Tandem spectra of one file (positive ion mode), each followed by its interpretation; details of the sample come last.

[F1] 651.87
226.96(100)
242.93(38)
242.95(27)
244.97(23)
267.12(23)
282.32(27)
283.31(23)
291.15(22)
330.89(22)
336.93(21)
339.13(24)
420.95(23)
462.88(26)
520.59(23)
Likely inorganic or metal-containing ion. It comes off at 654 s.

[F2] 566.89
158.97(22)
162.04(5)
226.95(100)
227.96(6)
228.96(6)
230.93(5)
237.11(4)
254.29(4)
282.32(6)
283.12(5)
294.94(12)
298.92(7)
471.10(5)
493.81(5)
Likely inorganic or metal-containing ion. It comes off at 655 s.

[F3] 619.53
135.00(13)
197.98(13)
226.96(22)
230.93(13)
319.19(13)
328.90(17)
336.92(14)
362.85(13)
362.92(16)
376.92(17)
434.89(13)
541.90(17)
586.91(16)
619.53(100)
Likely inorganic or metal-containing ion. It comes off at 661 s.

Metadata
Organism or sample type: Homo sapiens
Instrument: maXis
Extract: ethyl acetate then methanol
Material: sputum
Clinical group: cystic fibrosis
Method: maXis qTOF, positive mode
Title: 4y longitudinal
Accession: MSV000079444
